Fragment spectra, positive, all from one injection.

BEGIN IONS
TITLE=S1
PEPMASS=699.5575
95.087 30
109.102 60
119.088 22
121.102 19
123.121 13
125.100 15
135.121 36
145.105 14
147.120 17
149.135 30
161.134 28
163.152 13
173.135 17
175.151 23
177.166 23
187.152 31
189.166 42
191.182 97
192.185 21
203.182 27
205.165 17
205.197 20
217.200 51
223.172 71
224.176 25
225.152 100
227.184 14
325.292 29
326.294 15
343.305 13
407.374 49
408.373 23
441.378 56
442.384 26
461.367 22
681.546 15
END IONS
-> Neutral losses: H2O to 681.546. Low-mass fragments fit 109.102 C8H13+, 95.087 C7H11+. Formula: undetermined. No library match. RT = 1035 s

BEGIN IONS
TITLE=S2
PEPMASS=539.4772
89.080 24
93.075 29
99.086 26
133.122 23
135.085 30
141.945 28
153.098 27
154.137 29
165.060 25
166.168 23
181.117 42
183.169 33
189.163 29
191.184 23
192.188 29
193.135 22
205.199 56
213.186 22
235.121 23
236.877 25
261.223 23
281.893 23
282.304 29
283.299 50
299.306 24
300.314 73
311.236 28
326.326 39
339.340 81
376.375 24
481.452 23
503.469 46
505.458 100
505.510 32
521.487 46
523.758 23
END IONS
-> Ion formula C32H63N2O4+; adduct and structure open. Another ion of the same compound would help confirm this. RT = 1026 s

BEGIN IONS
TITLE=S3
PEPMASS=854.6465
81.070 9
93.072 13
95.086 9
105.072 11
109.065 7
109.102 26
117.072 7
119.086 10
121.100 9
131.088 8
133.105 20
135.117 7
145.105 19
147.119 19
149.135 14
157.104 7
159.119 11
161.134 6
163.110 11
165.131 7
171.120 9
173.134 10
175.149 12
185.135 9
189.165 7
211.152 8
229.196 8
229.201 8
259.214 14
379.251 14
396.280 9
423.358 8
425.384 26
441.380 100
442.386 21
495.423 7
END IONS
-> Low-mass fragments fit 109.102 C8H13+, 95.086 C7H11+, 81.070 C6H9+. Formula: undetermined. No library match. RT = 1039 s

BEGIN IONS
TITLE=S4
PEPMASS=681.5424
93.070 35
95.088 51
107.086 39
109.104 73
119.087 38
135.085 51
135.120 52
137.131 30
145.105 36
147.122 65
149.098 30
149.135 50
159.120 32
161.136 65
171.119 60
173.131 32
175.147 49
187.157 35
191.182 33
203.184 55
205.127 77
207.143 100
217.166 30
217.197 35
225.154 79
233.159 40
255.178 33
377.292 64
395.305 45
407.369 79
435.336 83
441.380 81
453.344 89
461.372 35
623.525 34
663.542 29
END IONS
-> Best ion formula, uncertain: C44H73O5+. Another ion of the same compound would help confirm this. Some main peaks are unassigned, so the spectrum may be mixed. RT = 1045 s

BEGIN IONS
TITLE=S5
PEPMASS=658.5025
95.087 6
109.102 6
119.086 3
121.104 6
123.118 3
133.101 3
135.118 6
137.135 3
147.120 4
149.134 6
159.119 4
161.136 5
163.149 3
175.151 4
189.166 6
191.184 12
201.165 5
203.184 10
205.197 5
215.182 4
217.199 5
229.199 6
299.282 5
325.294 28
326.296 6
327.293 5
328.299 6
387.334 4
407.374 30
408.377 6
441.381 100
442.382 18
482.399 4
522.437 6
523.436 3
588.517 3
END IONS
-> Low-mass fragments fit 109.102 C8H13+. Formula: undetermined. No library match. RT = 1041 s

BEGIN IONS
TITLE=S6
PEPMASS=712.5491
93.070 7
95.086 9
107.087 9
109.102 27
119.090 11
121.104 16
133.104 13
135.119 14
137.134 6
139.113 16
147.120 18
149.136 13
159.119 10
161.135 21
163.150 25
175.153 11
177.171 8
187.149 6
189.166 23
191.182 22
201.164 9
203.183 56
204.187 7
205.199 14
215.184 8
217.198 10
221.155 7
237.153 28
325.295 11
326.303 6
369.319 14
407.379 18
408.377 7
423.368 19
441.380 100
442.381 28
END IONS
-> Low-mass fragments fit 137.134 C10H17+, 109.102 C8H13+, 107.087 C8H11+. Formula: undetermined. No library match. RT = 1030 s

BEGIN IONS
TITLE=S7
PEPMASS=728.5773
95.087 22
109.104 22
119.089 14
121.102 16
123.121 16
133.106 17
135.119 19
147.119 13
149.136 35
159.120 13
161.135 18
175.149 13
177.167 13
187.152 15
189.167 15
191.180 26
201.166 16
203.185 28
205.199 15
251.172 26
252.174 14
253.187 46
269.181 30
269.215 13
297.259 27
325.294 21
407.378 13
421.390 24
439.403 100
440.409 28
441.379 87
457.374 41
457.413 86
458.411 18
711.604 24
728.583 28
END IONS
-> Low-mass fragments fit 95.087 C7H11+. Formula: undetermined. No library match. RT = 1046 s

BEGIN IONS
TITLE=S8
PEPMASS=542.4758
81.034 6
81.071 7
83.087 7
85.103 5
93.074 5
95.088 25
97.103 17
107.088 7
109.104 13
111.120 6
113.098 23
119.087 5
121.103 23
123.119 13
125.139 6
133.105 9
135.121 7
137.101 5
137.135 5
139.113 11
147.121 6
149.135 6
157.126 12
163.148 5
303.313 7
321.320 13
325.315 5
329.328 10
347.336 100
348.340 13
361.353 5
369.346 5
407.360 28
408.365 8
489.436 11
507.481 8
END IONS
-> Low-mass fragments fit 85.103 C6H13+, 83.087 C6H11+, 81.071 C6H9+. Formula: undetermined. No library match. RT = 1028 s

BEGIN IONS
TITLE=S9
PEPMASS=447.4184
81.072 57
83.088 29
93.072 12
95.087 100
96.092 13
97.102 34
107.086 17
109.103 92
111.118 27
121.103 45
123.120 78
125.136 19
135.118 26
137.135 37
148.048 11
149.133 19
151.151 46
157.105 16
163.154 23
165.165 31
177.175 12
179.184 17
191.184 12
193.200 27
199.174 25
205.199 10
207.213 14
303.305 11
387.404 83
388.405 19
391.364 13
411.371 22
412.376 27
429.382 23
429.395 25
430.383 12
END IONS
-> Low-mass fragments fit 165.165 C12H21+, 111.118 C8H15+, 107.086 C8H11+, 97.102 C7H13+, 95.087 C7H11+. Formula: undetermined. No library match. RT = 1038 s

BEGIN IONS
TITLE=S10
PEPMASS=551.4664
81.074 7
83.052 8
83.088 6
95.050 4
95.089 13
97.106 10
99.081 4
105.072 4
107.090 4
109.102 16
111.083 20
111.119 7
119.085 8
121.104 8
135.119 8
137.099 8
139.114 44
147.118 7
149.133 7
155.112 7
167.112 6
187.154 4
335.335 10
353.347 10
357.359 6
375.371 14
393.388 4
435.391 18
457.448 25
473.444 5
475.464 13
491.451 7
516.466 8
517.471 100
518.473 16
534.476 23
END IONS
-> Low-mass fragments fit 109.102 C8H13+. Formula: undetermined. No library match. RT = 1044 s

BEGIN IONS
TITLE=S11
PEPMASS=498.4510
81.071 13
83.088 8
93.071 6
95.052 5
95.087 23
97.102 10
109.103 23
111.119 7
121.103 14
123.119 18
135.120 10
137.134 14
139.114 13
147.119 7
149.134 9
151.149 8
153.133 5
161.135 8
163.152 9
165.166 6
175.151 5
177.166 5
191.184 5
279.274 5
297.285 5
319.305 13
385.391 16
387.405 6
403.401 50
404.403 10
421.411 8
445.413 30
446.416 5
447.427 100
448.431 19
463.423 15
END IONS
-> Ion formula C30H60NO4+; adduct and structure open. RT = 1021 s

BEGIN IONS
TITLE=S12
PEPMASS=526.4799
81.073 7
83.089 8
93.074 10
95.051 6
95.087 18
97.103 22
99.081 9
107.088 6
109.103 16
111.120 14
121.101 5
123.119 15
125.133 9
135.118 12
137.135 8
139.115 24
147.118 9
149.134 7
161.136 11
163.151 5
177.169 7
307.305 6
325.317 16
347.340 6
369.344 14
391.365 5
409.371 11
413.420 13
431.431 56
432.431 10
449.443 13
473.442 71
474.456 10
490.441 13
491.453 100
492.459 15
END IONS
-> Best ion formula, uncertain: C32H64NO4+. RT = 1037 s

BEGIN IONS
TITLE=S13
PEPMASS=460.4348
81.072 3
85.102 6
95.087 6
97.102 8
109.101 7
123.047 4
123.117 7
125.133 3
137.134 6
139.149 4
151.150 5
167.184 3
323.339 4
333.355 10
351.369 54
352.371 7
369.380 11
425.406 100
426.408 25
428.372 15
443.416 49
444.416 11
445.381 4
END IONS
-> Low-mass fragments fit 97.102 C7H13+, 95.087 C7H11+, 85.102 C6H13+. Formula: undetermined. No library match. RT = 1027 s

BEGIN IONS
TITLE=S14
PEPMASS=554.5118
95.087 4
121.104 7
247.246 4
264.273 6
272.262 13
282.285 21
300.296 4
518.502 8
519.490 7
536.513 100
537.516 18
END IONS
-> Best ion formula, uncertain: C34H68NO4+. This scan alone may not settle the call. Some main peaks are unassigned, so the spectrum may be mixed. RT = 1026 s

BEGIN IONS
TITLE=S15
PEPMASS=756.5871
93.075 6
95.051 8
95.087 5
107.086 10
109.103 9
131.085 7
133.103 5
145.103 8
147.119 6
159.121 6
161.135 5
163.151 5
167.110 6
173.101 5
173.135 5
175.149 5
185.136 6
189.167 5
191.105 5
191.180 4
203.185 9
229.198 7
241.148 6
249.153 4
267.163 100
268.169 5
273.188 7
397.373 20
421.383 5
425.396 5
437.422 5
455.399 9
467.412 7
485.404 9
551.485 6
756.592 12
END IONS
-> Low-mass fragments fit 109.103 C8H13+, 107.086 C8H11+. Formula: undetermined. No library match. RT = 1045 s

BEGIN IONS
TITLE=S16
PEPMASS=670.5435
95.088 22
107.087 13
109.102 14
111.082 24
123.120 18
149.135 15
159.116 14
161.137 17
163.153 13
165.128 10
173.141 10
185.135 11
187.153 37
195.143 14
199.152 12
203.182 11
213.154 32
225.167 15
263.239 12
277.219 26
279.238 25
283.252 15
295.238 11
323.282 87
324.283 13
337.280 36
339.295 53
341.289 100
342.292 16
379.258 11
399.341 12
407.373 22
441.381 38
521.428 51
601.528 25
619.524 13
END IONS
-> Low-mass fragments fit 109.102 C8H13+, 107.087 C8H11+. Formula: undetermined. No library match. RT = 1048 s

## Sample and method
Source given for the study: eudicotyledons
MS platform: Maxis II q-TOF
Preparation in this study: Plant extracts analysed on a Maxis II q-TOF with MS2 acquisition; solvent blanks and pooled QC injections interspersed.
Data set: Various plant parts
Accession: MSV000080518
